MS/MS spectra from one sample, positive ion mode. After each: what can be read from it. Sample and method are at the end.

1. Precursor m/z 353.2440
143.0826 Th, 896 | 145.0993 Th, 988 (C11H13+) | 157.0989 Th, 691 (C12H13+) | 169.0983 Th, 616 | 171.1141 Th, 468 | 183.1147 Th, 656 (C14H15+) | 184.1195 Th, 341 | 185.1297 Th, 1000 (C14H17+) | 196.1222 Th, 351 | 199.1449 Th, 475 | 209.1305 Th, 859 (C16H17+) | 210.1367 Th, 324 | 225.1595 Th, 570 | 227.1402 Th, 628 (C16H19O+) | 235.1447 Th, 822 (C18H19+) | 245.1506 Th, 879 (C16H21O2+) | 253.1557 Th, 707 (C18H21O+) | 271.1653 Th, 505 (C18H23O2+ (loss of C6H10)) | 285.1791 Th, 374 | 297.1815 Th, 650 (C20H25O2+ (loss of C4H8)) | 317.2224 Th, 548 (C24H29+ (loss of 2 H2O)) | 353.2425 Th, 328 (C24H33O2+ (precursor))
Annotation: Composition C24H33O2+; not identified further. This scan alone may not settle the call. Observed at 6.5 min.

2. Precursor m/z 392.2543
102.0628 Th, 107 | 110.0714 Th, 218 (C5H8N3+) | 118.0358 Th, 102 | 120.0799 Th, 1000 (C8H10N+) | 139.0563 Th, 150 | 159.0851 Th, 179 | 169.0687 Th, 98 | 178.0666 Th, 91 | 184.1124 Th, 93 (C13H14N+) | 196.1438 Th, 116 (C10H18N3O+) | 197.0726 Th, 118 | 198.1269 Th, 169 (C14H16N+) | 199.1704 Th, 121 (C12H23O2+) | 219.1235 Th, 94 | 233.1619 Th, 452 (C14H21N2O+) | 248.0921 Th, 110 (C13H14NO4+) | 261.1594 Th, 164 (C15H21N2O2+) | 271.0420 Th, 103 | 297.1520 Th, 103 | 332.2342 Th, 103 (C19H30N3O2+ (loss of C2H4O2)) | 356.1978 Th, 98 | 363.1307 Th, 110
Annotation: Ion formula probably C21H34N3O4+. Observed at 4.6 min.
Ranked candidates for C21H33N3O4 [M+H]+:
- Phe-Leu-Leu, CC(C)CC(NC(=O)C(CC(C)C)NC(=O)C(N)Cc1ccccc1)C(=O)O, p=12%
- Ile-Phe-Leu, CCC(C)C(N)C(=O)NC(Cc1ccccc1)C(=O)NC(CC(C)C)C(=O)O, p=7%
- Leu-Phe-Leu, CC(C)CC(N)C(=O)NC(Cc1ccccc1)C(=O)NC(CC(C)C)C(=O)O, p=6%
- Phe-Ile-Leu, CCC(C)C(NC(=O)C(N)Cc1ccccc1)C(=O)NC(CC(C)C)C(=O)O, p=6%
- Phe-Leu-Ile, CCC(C)C(NC(=O)C(CC(C)C)NC(=O)C(N)Cc1ccccc1)C(=O)O, p=5%
- not listed, p=64%

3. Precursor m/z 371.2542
119.0824 Th, 327 | 131.0840 Th, 362 (C10H11+) | 133.0994 Th, 493 (C10H13+) | 145.0984 Th, 627 | 147.1145 Th, 501 (C11H15+) | 157.0984 Th, 583 | 159.1144 Th, 510 (C12H15+) | 169.0991 Th, 358 (C13H13+) | 183.1151 Th, 473 (C14H15+) | 185.1293 Th, 343 | 197.1307 Th, 503 (C15H17+) | 199.1447 Th, 510 | 211.1455 Th, 665 (C16H19+) | 213.1587 Th, 330 | 223.1456 Th, 382 (C17H19+) | 227.1415 Th, 501 (C16H19O+) | 241.1544 Th, 319 | 247.1653 Th, 408 | 335.2315 Th, 712 | 353.2430 Th, 1000 (C24H33O2+ (loss of H2O)) | 355.2567 Th, 592 | 371.2543 Th, 323 (C24H35O3+ (precursor))
Annotation: Composition C24H35O3+; not identified further. This scan alone may not settle the call. Observed at 6.6 min.
Ranked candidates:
- 7-Ketodeoxycholic acid, CC(CCC(=O)O)C1CCC2C3C(=O)CC4CC(O)CCC4(C)C3CC(O)C12C as [M+H-2H2O]+, p=13%
- 3-Oxo-5beta-chola-7,9(11)-dien-24-oic Acid, CC(CCC(=O)O)C1CCC2C3=CCC4CC(=O)CCC4(C)C3=CCC21C as [M+H]+, p=11%
- 3,12-Diketocholanic acid, CC(CCC(=O)O)C1CCC2C3CCC4CC(=O)CCC4(C)C3CC(=O)C12C as [M+H-H2O]+, p=8%
- 3,7-Diketocholanic acid, CC(CCC(=O)O)C1CCC2C3C(=O)CC4CC(=O)CCC4(C)C3CCC12C as [M+H-H2O]+, p=5%
- not listed, p=63%

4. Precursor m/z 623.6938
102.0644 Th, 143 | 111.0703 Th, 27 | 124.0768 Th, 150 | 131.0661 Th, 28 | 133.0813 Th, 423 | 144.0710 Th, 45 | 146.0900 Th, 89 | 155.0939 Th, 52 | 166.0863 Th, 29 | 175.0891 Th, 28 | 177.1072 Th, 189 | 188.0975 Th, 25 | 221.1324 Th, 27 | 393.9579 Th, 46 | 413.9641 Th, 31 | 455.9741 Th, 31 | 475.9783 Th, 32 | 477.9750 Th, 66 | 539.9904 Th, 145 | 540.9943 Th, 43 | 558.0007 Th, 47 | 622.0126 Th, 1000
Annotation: Low-mass fragments fit 146.0900 C5H12N3O2+, 124.0768 C7H10NO+. No formula scored well. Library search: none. Observed at 5.8 min.

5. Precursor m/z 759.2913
115.0758 Th, 59 (C6H11O2+) | 205.0963 Th, 41 (C11H13N2O2+) | 224.0619 Th, 32 | 239.1122 Th, 31 | 253.1287 Th, 49 | 287.1409 Th, 31 | 297.1238 Th, 353 | 298.1279 Th, 140 | 299.1393 Th, 56 | 473.1573 Th, 66 | 474.1544 Th, 39 | 523.2335 Th, 98 | 565.2561 Th, 55 | 568.8859 Th, 29 | 583.2570 Th, 1000 | 584.2592 Th, 482 | 585.2659 Th, 98 | 625.2717 Th, 42 | 679.2787 Th, 42 | 741.2715 Th, 51 (C39H41N4O11+ (loss of H2O)) | 742.2672 Th, 46 | 759.2914 Th, 264 (C39H43N4O12+ (precursor))
Annotation: Ion C39H43N4O12+, likely [M+H]+ of C39H42N4O12; structure open. This scan alone may not settle the call. Observed at 6.4 min.

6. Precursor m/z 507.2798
110.0713 Th, 83 (C5H8N3+) | 120.0809 Th, 416 (C8H10N+) | 129.1012 Th, 123 (C6H13N2O+) | 132.1030 Th, 85 (C6H14NO2+) | 136.0749 Th, 134 (C8H10NO+) | 151.0772 Th, 78 | 159.0675 Th, 91 | 183.1116 Th, 132 (C9H15N2O2+) | 197.1306 Th, 83 (C15H17+) | 201.1209 Th, 309 (C9H17N2O3+) | 215.1375 Th, 111 (C10H19N2O3+) | 229.1135 Th, 236 (C5H17N4O6+) | 231.1109 Th, 99 (C13H15N2O2+) | 249.1216 Th, 122 (C13H17N2O3+) | 263.1395 Th, 234 | 264.1459 Th, 78 | 277.1172 Th, 86 (C14H17N2O4+) | 279.1729 Th, 129 (C20H23O+) | 299.1292 Th, 78 (C18H19O4+) | 347.0753 Th, 1000 | 348.0741 Th, 116 | 505.2874 Th, 100
Annotation: Ion formula probably C25H39N4O7+. This scan alone may not settle the call. Observed at 4.5 min.
Ranked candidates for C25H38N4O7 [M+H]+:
- CC(C)CC(NC(=O)C(NC(=O)C(N)CCC(=O)O)C(C)C)C(=O)NC(Cc1ccccc1)C(=O)O, p=29%
- not listed, p=71%

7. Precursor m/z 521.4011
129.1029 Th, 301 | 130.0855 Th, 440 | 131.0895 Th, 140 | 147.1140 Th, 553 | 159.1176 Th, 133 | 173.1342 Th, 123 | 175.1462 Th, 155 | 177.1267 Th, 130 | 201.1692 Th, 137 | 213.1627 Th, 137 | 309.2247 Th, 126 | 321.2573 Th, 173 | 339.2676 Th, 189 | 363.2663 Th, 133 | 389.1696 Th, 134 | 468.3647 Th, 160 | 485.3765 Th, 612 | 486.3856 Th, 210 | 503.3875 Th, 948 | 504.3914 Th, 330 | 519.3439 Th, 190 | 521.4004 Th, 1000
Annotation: Precursor loses H2O to 503.3875, 2 H2O to 485.3765. No formula scored well. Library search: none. Observed at 6.3 min.

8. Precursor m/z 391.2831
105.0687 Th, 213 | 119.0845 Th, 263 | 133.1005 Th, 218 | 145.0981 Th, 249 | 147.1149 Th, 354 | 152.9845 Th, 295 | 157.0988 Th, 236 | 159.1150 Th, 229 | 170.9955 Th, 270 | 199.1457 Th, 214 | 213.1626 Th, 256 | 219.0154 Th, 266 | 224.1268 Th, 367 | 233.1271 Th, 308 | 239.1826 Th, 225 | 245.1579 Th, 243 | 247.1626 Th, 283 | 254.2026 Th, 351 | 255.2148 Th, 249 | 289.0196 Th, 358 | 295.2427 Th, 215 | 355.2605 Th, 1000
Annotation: Composition C24H39O4+; not identified further. Some main peaks are unassigned, so the spectrum may be mixed. Observed at 6.0 min.

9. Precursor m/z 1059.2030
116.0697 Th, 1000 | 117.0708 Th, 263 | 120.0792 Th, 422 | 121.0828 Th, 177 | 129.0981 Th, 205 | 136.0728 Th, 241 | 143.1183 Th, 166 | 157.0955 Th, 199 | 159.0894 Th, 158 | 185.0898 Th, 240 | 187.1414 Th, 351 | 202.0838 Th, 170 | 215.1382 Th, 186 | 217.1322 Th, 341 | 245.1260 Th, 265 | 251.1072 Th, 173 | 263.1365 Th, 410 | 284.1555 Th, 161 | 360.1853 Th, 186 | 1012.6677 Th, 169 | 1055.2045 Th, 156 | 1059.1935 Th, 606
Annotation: Low-mass fragments fit 116.0697 C5H10NO2+. No formula scored well. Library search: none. Observed at 6.1 min.

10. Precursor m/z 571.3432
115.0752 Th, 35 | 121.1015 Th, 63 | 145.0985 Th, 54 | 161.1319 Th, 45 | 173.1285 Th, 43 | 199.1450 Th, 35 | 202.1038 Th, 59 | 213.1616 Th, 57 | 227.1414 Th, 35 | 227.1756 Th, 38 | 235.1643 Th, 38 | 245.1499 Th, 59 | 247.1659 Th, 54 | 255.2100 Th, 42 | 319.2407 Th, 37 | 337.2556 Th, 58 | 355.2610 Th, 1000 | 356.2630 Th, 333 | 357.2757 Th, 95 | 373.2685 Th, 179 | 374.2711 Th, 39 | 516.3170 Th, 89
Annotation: Ion C30H51O10+, likely [M+H]+ of C30H50O10; structure open. Some main peaks are unassigned, so the spectrum may be mixed. Observed at 6.5 min.

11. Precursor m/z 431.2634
118.0636 Th, 72 (C8H8N+) | 130.0670 Th, 98 | 143.1169 Th, 69 (C7H15N2O+) | 146.0594 Th, 122 (C9H8NO+) | 147.1149 Th, 73 (C11H15+) | 159.0912 Th, 134 (C10H11N2+) | 167.1154 Th, 70 (C9H15N2O+) | 170.0602 Th, 100 (C11H8NO+) | 185.1269 Th, 78 (C9H17N2O2+) | 188.0690 Th, 1000 (C11H10NO2+) | 189.0696 Th, 89 | 195.0838 Th, 115 | 199.1792 Th, 397 (C11H23N2O+) | 200.1753 Th, 90 (C10H22N3O+) | 205.0955 Th, 497 (C11H13N2O2+) | 206.1008 Th, 70 | 226.1230 Th, 70 (C15H16NO+) | 227.1761 Th, 160 | 318.1779 Th, 198 (C17H24N3O3+) | 319.1846 Th, 99 | 326.1268 Th, 116 | 425.1973 Th, 69
Annotation: Ion formula probably C23H35N4O4+. Observed at 4.7 min.

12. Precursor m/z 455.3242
110.0727 Th, 66 | 120.0796 Th, 84 (C8H10N+) | 129.0658 Th, 75 (C5H9N2O2+) | 130.0635 Th, 55 (C9H8N+) | 155.0847 Th, 45 (C12H11+) | 159.0875 Th, 73 (C5H11N4O2+) | 170.0657 Th, 38 | 182.1171 Th, 47 (C10H16NO2+) | 183.1447 Th, 72 | 185.1656 Th, 63 (C10H21N2O+) | 187.0892 Th, 42 | 197.1076 Th, 53 (C13H13N2+) | 199.1796 Th, 232 (C11H23N2O+) | 217.1046 Th, 40 | 229.1544 Th, 1000 (C11H21N2O3+) | 230.1580 Th, 123 | 231.1644 Th, 41 | 239.1387 Th, 46 (C12H19N2O3+) | 260.1403 Th, 131 | 302.1256 Th, 52 | 393.1671 Th, 43 | 397.1302 Th, 47
Annotation: Ion C23H43N4O5+, likely [M+H]+ of C23H42N4O5; structure open. Observed at 4.5 min.
Ranked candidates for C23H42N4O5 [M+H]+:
- CC(C)CC(N)C(=O)NC(CC(C)C)C(=O)N1CCCC1C(=O)NC(CC(C)C)C(=O)O, p=6%
- Ile-Ile-Ile-Pro, CCC(C)C(N)C(=O)NC(C(=O)NC(C(=O)N1CCCC1C(=O)O)C(C)CC)C(C)CC, p=6%
- CCC(C)C(N)C(=O)NC(C(=O)N1CCCC1C(=O)NC(C(=O)O)C(C)CC)C(C)CC (in silico), p=4%
- CCC(C)C(NC(=O)C1CCCN1C(=O)C(NC(=O)C(N)CC(C)C)C(C)CC)C(=O)O (in silico), p=4%
- not listed, p=80%

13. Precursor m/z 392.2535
103.0524 Th, 61 (C8H7+) | 120.0796 Th, 1000 (C8H10N+) | 121.0822 Th, 149 | 123.0617 Th, 44 | 132.0984 Th, 42 | 147.0943 Th, 40 | 157.0899 Th, 37 | 171.0834 Th, 33 | 178.1382 Th, 54 | 199.1774 Th, 108 | 227.1760 Th, 38 | 231.0984 Th, 39 | 233.1629 Th, 450 (C14H21N2O+) | 234.1681 Th, 60 | 244.0326 Th, 34 | 245.1868 Th, 105 | 247.1037 Th, 43 | 252.1569 Th, 41 (C14H22NO3+) | 261.1548 Th, 35 | 279.1697 Th, 55 (C15H23N2O3+) | 300.6775 Th, 34 | 327.1631 Th, 32
Annotation: Tentatively Phe-Ile-Ile, CCC(C)C(NC(=O)C(NC(=O)C(N)Cc1ccccc1)C(C)CC)C(=O)O or a related isomer (C21H33N3O4, [M+H]+). Observed at 4.7 min.
Ranked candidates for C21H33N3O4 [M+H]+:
- Phe-Ile-Ile, CCC(C)C(NC(=O)C(NC(=O)C(N)Cc1ccccc1)C(C)CC)C(=O)O, p=23%
- Phe-Leu-Ile, CCC(C)C(NC(=O)C(CC(C)C)NC(=O)C(N)Cc1ccccc1)C(=O)O, p=18%
- Phe-Leu-Leu, CC(C)CC(NC(=O)C(CC(C)C)NC(=O)C(N)Cc1ccccc1)C(=O)O, p=11%
- Phe-Ile-Leu, CCC(C)C(NC(=O)C(N)Cc1ccccc1)C(=O)NC(CC(C)C)C(=O)O, p=4%
- not listed, p=44%

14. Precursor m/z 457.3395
110.0692 Th, 55 | 136.0751 Th, 31 (C8H10NO+) | 157.1301 Th, 49 | 185.1629 Th, 88 (C10H21N2O+) | 189.1534 Th, 45 | 200.1782 Th, 31 | 205.0919 Th, 55 | 210.1424 Th, 37 | 213.0820 Th, 32 | 213.1592 Th, 60 (C11H21N2O2+) | 227.1706 Th, 32 | 233.1488 Th, 32 | 245.1799 Th, 35 | 311.1982 Th, 55 (C21H27O2+) | 337.1135 Th, 31 | 368.2553 Th, 63 (C24H34NO2+ (loss of C4H11NO)) | 386.2695 Th, 226 (C24H36NO3+ (loss of C4H9N)) | 387.2701 Th, 48 | 440.3125 Th, 285 (C28H42NO3+ (loss of NH3)) | 441.3232 Th, 119 | 442.3218 Th, 48 | 457.3415 Th, 1000 (C28H45N2O3+ (precursor))
Annotation: Ion formula probably C28H45N2O3+. This scan alone may not settle the call. Observed at 4.7 min.

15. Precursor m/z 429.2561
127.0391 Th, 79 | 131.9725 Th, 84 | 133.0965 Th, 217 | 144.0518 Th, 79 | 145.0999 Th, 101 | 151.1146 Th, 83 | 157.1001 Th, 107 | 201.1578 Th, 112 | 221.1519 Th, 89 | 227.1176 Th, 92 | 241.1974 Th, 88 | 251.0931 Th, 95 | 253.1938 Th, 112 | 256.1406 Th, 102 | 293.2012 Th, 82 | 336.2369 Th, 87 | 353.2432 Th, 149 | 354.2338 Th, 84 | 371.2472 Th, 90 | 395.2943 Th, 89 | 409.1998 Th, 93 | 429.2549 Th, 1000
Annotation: Ion formula probably C24H38NaO5+. This scan alone may not settle the call. Observed at 6.6 min.

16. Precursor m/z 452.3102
95.0571 Th, 95 | 107.0859 Th, 70 (C8H11+) | 110.0714 Th, 475 (C5H8N3+) | 111.0725 Th, 108 | 130.9896 Th, 67 | 138.0315 Th, 69 | 156.0767 Th, 488 (C6H10N3O2+) | 157.0812 Th, 101 | 177.1237 Th, 83 (C7H17N2O3+) | 191.1380 Th, 99 (C8H19N2O3+) | 193.1143 Th, 101 | 227.1197 Th, 89 | 251.1660 Th, 96 | 331.2530 Th, 68 | 369.0736 Th, 72 | 379.2957 Th, 88 (C22H39N2O3+ (loss of C2H3NO2)) | 406.3029 Th, 476 (C23H40N3O3+ (loss of CH2O2)) | 407.3008 Th, 102 | 407.3465 Th, 122 | 408.3165 Th, 116 (C23H42N3O3+ (loss of CO2)) | 410.2090 Th, 83 | 452.3102 Th, 1000 (C24H42N3O5+ (precursor))
Annotation: Ion formula probably C24H42N3O5+. Observed at 6.0 min.
Ranked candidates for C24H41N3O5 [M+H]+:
- O=C(O)CCCCCCCCCCCCCCCCC(=O)NC(Cc1cnc[nH]1)C(=O)O (in silico), p=12%
- not listed, p=88%

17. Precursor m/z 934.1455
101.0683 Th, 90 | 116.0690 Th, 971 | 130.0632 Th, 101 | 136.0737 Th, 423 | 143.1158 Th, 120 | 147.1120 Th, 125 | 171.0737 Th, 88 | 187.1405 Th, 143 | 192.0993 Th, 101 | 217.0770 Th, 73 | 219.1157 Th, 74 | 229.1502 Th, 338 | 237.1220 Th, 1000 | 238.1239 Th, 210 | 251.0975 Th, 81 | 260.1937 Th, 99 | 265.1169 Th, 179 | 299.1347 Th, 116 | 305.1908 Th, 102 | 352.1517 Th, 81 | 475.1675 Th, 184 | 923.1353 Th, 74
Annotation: Tentatively 3-Hydroxy-3-methylglutaryl-CoA, CC(O)(CC(=O)O)CC(=O)SCCNC(=O)CCNC(=O)C(O)C(C)(C)COP(=O)(O)OP(=O)(O)OCC1OC(n2cnc3c(N)ncnc32)C(O)C1OP(=O)(O)O (C27H44N7O20P3S, [M+Na]+). This scan alone may not settle the call. Observed at 6.7 min.
Ranked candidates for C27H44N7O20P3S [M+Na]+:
- 3-Hydroxy-3-methylglutaryl-CoA, CC(O)(CC(=O)O)CC(=O)SCCNC(=O)CCNC(=O)C(O)C(C)(C)COP(=O)(O)OP(=O)(O)OCC1OC(n2cnc3c(N)ncnc32)C(O)C1OP(=O)(O)O, p=51%
- 3-Hydroxyadipyl-CoA, CC(C)(COP(=O)(O)OP(=O)(O)OCC1OC(n2cnc3c(N)ncnc32)C(O)C1OP(=O)(O)O)C(O)C(=O)NCCC(=O)NCCSC(=O)CC(O)CCC(=O)O, p=5%
- 2-hydroxyadipoyl-CoA, CC(C)(COP(=O)(O)OP(=O)(O)OCC1OC(n2cnc3c(N)ncnc32)C(O)C1OP(=O)(O)O)C(O)C(=O)NCCC(=O)NCCSC(=O)C(O)CCCC(=O)O, p=3%
- not listed, p=41%

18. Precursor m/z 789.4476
136.0733 Th, 318 | 214.1531 Th, 555 (C10H20N3O2+) | 215.1380 Th, 1000 (C10H19N2O3+) | 216.1391 Th, 347 | 242.1466 Th, 385 | 292.1268 Th, 380 | 299.1700 Th, 692 | 351.2015 Th, 223 | 367.2304 Th, 562 | 378.1961 Th, 400 | 379.2008 Th, 222 | 394.2438 Th, 392 | 395.2309 Th, 528 | 396.2335 Th, 377 | 412.2540 Th, 972 | 413.2648 Th, 277 | 462.2339 Th, 300 | 547.3279 Th, 322 | 575.3124 Th, 928 | 576.3118 Th, 428 | 771.4265 Th, 277 | 789.4580 Th, 220
Annotation: Ion formula probably C38H61N8O10+. Observed at 4.6 min.

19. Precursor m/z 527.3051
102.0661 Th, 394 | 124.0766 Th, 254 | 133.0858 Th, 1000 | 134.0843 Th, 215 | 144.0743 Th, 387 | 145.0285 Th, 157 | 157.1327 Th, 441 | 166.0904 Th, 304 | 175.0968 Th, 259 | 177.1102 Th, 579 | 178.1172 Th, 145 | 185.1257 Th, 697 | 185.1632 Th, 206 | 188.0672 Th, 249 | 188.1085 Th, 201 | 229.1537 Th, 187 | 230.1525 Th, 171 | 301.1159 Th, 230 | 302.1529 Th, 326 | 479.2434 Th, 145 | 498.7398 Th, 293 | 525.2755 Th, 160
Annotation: Low-mass fragments fit 124.0766 C7H10NO+. No formula scored well. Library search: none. Observed at 5.0 min.

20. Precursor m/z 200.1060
106.0640 Th, 183 (C7H8N+ (loss of C6H6O)) | 107.0704 Th, 174 | 108.0427 Th, 189 (C6H6NO+ (loss of C7H8)) | 108.9779 Th, 37 | 109.0521 Th, 1000 | 110.0530 Th, 133 | 110.0742 Th, 54 | 115.0573 Th, 36 | 129.0694 Th, 33 | 133.0494 Th, 33 | 141.9403 Th, 32 | 143.0800 Th, 33 | 154.0747 Th, 63 | 155.0776 Th, 69 | 165.0699 Th, 53 (C13H9+ (loss of H2O + NH3)) | 168.0547 Th, 32 | 168.0773 Th, 34 | 169.8741 Th, 37 | 181.1034 Th, 44 | 184.0756 Th, 74 (C12H10NO+ (loss of CH4)) | 185.0802 Th, 143 | 200.1057 Th, 296 (C13H14NO+ (precursor))
Annotation: Ion C13H14NO+, likely [M+H]+ of C13H13NO; structure open. Class: Benzene and substituted derivatives. This scan alone may not settle the call. Observed at 6.9 min.

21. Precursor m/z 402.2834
95.0868 Th, 199 (C7H11+) | 107.0828 Th, 69 | 121.1015 Th, 210 (C9H13+) | 133.0971 Th, 66 | 135.1149 Th, 83 (C10H15+) | 137.1315 Th, 266 (C10H17+) | 144.0974 Th, 68 | 155.1415 Th, 259 (C10H19O+) | 156.1461 Th, 103 | 159.1178 Th, 68 (C12H15+) | 163.1467 Th, 313 (C12H19+) | 164.1482 Th, 66 | 181.1567 Th, 299 (C12H21O+) | 182.1604 Th, 67 | 199.1668 Th, 146 (C12H23O2+) | 200.1679 Th, 61 | 205.1619 Th, 70 | 223.1687 Th, 70 (C14H23O2+) | 241.1783 Th, 84 (C14H25O3+) | 339.2276 Th, 62 | 355.2594 Th, 96 | 402.2826 Th, 1000 (C21H40NO6+ (precursor))
Annotation: Ion C21H40NO6+, likely [M+H]+ of C21H39NO6; structure open. This scan alone may not settle the call. Observed at 6.0 min.

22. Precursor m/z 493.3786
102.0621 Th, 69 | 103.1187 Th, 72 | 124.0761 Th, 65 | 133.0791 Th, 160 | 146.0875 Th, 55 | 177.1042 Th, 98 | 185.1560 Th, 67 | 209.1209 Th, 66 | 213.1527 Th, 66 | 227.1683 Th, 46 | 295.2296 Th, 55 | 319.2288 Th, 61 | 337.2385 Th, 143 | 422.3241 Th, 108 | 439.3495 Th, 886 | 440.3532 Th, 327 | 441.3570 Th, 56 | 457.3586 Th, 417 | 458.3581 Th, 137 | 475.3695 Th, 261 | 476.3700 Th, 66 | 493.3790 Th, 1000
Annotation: Precursor loses H2O to 475.3695, 2 H2O to 457.3586. No formula scored well. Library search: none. Observed at 5.8 min.

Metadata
Organisms in the study include: Homo sapiens, Rattus norvegicus
MS platform: maXis
Preparation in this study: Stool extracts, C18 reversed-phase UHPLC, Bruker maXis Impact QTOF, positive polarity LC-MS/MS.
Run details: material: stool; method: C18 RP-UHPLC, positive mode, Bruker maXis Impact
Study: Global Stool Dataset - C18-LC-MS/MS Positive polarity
Tags: Stool
MassIVE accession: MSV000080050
